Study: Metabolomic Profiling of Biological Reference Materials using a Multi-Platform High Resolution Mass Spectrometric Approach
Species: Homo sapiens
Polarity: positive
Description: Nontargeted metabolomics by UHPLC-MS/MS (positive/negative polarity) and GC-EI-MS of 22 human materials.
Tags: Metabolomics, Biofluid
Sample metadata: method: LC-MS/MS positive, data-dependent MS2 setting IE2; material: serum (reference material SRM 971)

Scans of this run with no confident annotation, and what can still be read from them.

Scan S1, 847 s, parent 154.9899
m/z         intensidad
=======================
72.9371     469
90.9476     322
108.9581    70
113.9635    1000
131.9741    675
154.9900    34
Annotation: Reads as inorganic or metal-containing ion. Estimated probability 0.80.

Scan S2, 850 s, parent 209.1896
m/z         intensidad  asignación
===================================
85.0648     131         C5H9O+
85.1010     83          C6H13+
95.0855     114         C7H11+
117.9594    591
125.0961    108         C8H13O+ loss of C6H12
135.1165    108         C10H15+ loss of C4H10O
135.9702    237
153.1272    198         C10H17O+ loss of C4H8
185.9965    117
209.1897    1000        C14H25O+ precursor
Annotation: Tentative composition C14H25O+. Estimated probability 0.83.
Structure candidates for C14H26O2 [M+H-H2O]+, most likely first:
2,4,7,9-Tetramethyl-5-decyne-4,7-diol, CC(C)CC(C)(O)C#CC(C)(O)CC(C)C: 25%
none of these: 75%

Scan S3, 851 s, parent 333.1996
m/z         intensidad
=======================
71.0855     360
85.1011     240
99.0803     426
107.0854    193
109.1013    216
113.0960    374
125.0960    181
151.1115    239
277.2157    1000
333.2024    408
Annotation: By mass alone: 151.1115 C10H15O+, 125.0960 C8H13O+, 113.0960 C7H13O+, 109.1013 C8H13+, 107.0854 C8H11+, 99.0803 C6H11O+, 85.1011 C6H13+, 71.0855 C5H11+. No formula scored well. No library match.

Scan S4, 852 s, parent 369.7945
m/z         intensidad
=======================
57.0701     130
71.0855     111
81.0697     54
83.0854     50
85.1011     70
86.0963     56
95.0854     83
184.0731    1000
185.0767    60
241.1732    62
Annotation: By mass alone: 95.0854 C7H11+, 86.0963 C5H12N+, 85.1011 C6H13+, 83.0854 C6H11+, 81.0697 C6H9+, 71.0855 C5H11+, 57.0701 C4H9+. No formula scored well. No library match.

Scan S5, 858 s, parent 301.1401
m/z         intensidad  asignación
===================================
57.0704     42          C4H9+
63.0477     38
82.9913     37
171.0051    158
189.0155    395         C8H6NaO4+
219.2102    38
245.1084    93
301.1406    1000        C16H22NaO4+ precursor
Annotation: [M+Na]+ of C16H22O4; best candidate, uncertain: MEHP, CCCCC(CC)COC(=O)c1ccccc1C(=O)O. Estimated probability 0.59.
Structure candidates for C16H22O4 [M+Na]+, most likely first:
MEHP, CCCCC(CC)COC(=O)c1ccccc1C(=O)O: 59%
Octyl hydrogen phthalate, CCCCCCCCOC(=O)c1ccccc1C(=O)O: 3%
Dibutyl phthalate, CCCCOC(=O)c1ccccc1C(=O)OCCCC: 3%
none of these: 35%

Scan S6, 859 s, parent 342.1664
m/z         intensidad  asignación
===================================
171.0050    121
189.0155    191         C8H6NaO4+
301.1404    1000        C16H22NaO4+ loss of C2H3N
Annotation: Tentative composition C18H25NNaO4+. Another ion of the same compound would help confirm this. Estimated probability 0.74.

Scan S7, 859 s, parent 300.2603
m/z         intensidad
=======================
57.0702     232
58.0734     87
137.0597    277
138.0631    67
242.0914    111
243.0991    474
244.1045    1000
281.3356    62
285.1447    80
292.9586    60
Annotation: By mass alone: 57.0702 C4H9+. No formula scored well. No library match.

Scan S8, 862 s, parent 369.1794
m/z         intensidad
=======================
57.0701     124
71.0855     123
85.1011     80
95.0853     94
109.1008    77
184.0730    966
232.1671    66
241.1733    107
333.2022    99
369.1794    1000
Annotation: Precursor loses HCl to 333.2022. By mass alone: 109.1008 C8H13+, 95.0853 C7H11+, 85.1011 C6H13+, 71.0855 C5H11+, 57.0701 C4H9+. Ranked ion formulas (unconfirmed): C21H25N2O4+ (81% of fragment height). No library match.

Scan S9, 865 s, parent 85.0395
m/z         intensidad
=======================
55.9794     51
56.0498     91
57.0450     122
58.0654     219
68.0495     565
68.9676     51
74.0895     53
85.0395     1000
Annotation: C3H5N2O+; most likely C3H4N2O as [M+H]+. No structure assigned.

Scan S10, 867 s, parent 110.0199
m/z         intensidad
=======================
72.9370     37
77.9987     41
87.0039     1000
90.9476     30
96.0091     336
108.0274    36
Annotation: Probably not a sample metabolite as such: magnesium adduct ion, MgC2H4N3O+. Estimated probability 0.92.

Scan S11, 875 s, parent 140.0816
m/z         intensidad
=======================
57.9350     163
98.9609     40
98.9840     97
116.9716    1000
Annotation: Tentative composition C6H10N3O+. This scan alone may not settle the call. Some main peaks are unassigned, so the spectrum may be mixed.

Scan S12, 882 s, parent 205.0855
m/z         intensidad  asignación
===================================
57.0700     98          C4H9+
113.9635    545
131.9741    325
149.0231    1000        C8H5O3+ loss of C4H8
154.9902    105
174.0211    21
Annotation: Likely Monobutyl phthalate, CCCCOC(=O)c1ccccc1C(=O)O (C12H14O4, [M+H-H2O]+). Estimated probability 0.74.
Structure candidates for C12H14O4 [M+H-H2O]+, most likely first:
Monobutyl phthalate, CCCCOC(=O)c1ccccc1C(=O)O: 74%
none of these: 26%

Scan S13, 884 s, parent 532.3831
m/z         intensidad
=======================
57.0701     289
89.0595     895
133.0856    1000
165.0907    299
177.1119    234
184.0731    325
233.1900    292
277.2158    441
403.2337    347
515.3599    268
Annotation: Ranked ion formulas (unconfirmed): C28H54NO8+ (78% of fragment height). Assuming C28H54NO8+: fragment formulas: 403.2337 C20H35O8+, 277.2158 C18H29O2+, 233.1900 C16H25O+, 165.0907 C10H13O2+, 57.0701 C4H9+. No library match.

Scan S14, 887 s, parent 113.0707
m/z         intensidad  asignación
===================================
57.0002     26
57.0849     30
69.0448     455         C3H5N2+ loss of C2H4O
70.0652     57          C4H8N+ loss of HNCO
72.0807     34
90.0008     57
96.0808     101
99.0059     83
113.0707    1000        C5H9N2O+ precursor
Annotation: C5H9N2O+; most likely C5H8N2O as [M+H]+. No structure assigned. Estimated probability 0.87.
Structure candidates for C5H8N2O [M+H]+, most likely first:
OCCn1ccnc1: 45%
none of these: 55%

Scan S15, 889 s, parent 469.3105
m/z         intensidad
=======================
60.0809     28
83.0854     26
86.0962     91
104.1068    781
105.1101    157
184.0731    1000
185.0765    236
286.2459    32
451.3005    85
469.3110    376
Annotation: Ion formula C22H47NO7P+; adduct and structure open. What was isolated is the M+1 isotope of that ion. Estimated probability 0.96.

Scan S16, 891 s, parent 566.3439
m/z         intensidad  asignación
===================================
57.0701     87          C4H9+
89.0596     287         C4H9O2+
104.1068    594         C5H14NO+
133.0855    296         C6H13O3+
177.1113    78          C8H17O4+
184.0730    1000        C5H15NO4P+
267.1503    500
311.1766    209         C17H28O3P+
355.2028    86
549.3168    124         C27H50O9P+ loss of NH3
Annotation: A weak lead: PE 22:1;O, C27H52NO9P, [M+H]+. The call may need more than this one scan. Estimated probability 0.52.

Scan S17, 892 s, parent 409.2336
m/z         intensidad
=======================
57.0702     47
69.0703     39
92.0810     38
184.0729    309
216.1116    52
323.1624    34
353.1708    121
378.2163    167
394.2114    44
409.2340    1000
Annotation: Precursor loses C4H8 to 353.1708. By mass alone: 69.0703 C5H9+, 57.0702 C4H9+. Ranked ion formulas (unconfirmed): C19H38O7P+ (66% of fragment height); C24H34NaO4+ (73% of fragment height). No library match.

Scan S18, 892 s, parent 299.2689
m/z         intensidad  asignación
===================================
57.0701     243         C4H9+
92.0789     69
95.0853     65          C7H11+
109.1011    60          C8H13+
137.0594    214         C8H9O2+
225.0899    64
242.0941    74
243.1010    719
256.2627    1000        C16H34NO+ loss of HNCO
299.2710    55          C17H35N2O2+ precursor
Annotation: C17H35N2O2+; most likely C17H34N2O2 as [M+H]+. No structure assigned. Estimated probability 0.71.
Structure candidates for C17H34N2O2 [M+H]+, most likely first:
N-carbamoylhexadecanamide, CCCCCCCCCCCCCCCC(=O)NC(N)=O: 30%
none of these: 70%

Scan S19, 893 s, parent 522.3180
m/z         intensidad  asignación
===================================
57.0701     172         C4H9+
89.0595     667
133.0858    638
177.1119    219
184.0732    146         C6H15ClNO3+
199.0526    67          C10H12ClO2+
267.1504    1000        C16H24ClO+
311.1769    423
355.2029    128
505.2921    426         C26H46ClO7+ loss of NH3
Annotation: C26H49ClNO7+; most likely C26H45ClO7 as [M+NH4]+. No structure assigned. Estimated probability 0.87.
Structure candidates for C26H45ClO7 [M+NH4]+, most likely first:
CC(C)(C)CC(C)(C)c1ccc(OCCOCCOCCOCCOCCOCCO)c(Cl)c1 (in silico): 19%
none of these: 81%

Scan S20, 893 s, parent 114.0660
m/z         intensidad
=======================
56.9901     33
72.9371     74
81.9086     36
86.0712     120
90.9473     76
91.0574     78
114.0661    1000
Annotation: [M+H]+ of C4H7N3O; a weak lead is Creatinine, CN1CC(=O)NC1=N or something close to it.

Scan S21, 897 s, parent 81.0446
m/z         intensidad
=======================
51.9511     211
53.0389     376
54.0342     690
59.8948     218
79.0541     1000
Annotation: Precursor loses HCN to 54.0342. By mass alone: 54.0342 C3H4N+, 53.0389 C4H5+. No formula scored well. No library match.

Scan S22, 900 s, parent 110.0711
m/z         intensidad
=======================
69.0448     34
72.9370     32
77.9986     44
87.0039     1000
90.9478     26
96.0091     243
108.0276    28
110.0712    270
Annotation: Tentative composition C5H8N3+. This scan alone may not settle the call. Some main peaks are unassigned, so the spectrum may be mixed.

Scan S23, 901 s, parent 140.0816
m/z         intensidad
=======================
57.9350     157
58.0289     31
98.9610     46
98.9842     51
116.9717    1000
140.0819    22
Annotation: Ion formula C6H10N3O+; adduct and structure open. This scan alone may not settle the call. Some main peaks are unassigned, so the spectrum may be mixed.

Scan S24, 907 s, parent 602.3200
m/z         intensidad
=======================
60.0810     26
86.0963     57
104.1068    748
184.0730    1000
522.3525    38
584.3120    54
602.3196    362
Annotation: By mass alone: 104.1068 C5H14NO+, 86.0963 C5H12N+. Ranked ion formulas (unconfirmed): C31H50NNaO7P+ (91% of fragment height). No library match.

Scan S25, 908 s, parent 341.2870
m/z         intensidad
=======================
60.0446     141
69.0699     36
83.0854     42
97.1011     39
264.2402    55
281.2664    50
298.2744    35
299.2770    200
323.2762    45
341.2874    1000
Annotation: Ion formula C20H38NO3+; adduct and structure open. What was isolated is the M+1 isotope of that ion.

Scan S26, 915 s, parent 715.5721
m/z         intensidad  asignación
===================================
72.0807     54          C4H10N+
72.9439     46
86.0963     346         C5H12N+
92.0800     67
104.1068    212         C5H14NO+
184.0728    461         C5H15NO4P+
294.2785    63          C19H36NO+
532.5074    169         C35H66NO2+
656.5003    903         C37H71NO6P+ loss of C3H9N
715.5738    1000        C40H80N2O6P+ precursor
Annotation: Probably SM 35:2;O2, C40H79N2O6P, as [M+H]+. Estimated probability 0.85.

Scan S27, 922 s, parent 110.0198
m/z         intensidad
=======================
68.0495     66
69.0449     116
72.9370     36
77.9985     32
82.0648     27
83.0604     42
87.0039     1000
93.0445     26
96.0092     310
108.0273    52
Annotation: Probably not a sample metabolite as such: magnesium adduct ion, MgC2H4N3O+. This scan alone may not settle the call. Estimated probability 0.90.

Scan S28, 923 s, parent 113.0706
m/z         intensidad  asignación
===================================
58.0653     46          C3H8N+ loss of C2HNO
60.0445     29          C2H6NO+ loss of C3H3N
67.8901     23
69.0448     393         C3H5N2+ loss of C2H4O
70.0649     133         C4H8N+ loss of HNCO
72.0808     33
90.0006     109
96.0805     119
99.0061     153
113.0708    1000        C5H9N2O+ precursor
Annotation: C5H9N2O+; most likely C5H8N2O as [M+H]+. No structure assigned. Estimated probability 0.87.
Structure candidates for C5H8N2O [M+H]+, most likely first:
OCCn1ccnc1: 45%
none of these: 55%

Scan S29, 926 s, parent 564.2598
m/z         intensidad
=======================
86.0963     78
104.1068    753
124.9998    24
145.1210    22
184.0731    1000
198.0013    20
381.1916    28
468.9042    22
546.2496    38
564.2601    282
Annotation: By mass alone: 104.1068 C5H14NO+, 86.0963 C5H12N+. No formula scored well. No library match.

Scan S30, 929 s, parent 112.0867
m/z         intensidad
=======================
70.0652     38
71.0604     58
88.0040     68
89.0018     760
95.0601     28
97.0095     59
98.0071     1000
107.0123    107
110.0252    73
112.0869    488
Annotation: C5H10N3+; most likely C5H9N3 as [M+H]+. No structure assigned. Some main peaks are unassigned, so the spectrum may be mixed.
